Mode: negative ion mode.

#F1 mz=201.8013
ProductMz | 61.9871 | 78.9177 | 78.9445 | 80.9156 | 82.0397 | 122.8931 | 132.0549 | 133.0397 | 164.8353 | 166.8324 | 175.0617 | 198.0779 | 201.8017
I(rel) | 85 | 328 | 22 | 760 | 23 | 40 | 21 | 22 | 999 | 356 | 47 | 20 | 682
Reads as inorganic or metal-containing ion. Confidence 0.80. Retention time: 9.6 min. CE 35.

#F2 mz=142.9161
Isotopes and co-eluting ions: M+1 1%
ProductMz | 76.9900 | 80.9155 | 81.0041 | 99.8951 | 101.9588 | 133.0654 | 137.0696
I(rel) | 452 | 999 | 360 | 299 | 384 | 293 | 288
Reads as inorganic or metal-containing ion. This scan alone may not settle the call. Confidence 0.78. Retention time: 9.6 min. CE 35.

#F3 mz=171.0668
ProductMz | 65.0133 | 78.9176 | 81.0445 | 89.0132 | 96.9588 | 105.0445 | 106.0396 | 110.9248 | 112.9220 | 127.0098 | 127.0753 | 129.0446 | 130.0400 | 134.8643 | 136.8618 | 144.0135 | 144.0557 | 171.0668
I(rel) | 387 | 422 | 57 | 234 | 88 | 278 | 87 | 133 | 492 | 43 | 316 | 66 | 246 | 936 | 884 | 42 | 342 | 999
Ion formula probably C8H11O4-. Another ion of the same compound would help confirm this. Retention time: 9.6 min. CE 35.

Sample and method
Acquired on: Q Exactive
Latitude and longitude as deposited: 48.15 N, 123.01 W
Dose: 90 nM
Treatment: 13C7,15N-labelled homarine
Time: 0 hours
Material: marine particulate matter on filter
Method: HILIC negative mode DDA
Setting: Puget Sound seawater, 8 m depth, summer
Study: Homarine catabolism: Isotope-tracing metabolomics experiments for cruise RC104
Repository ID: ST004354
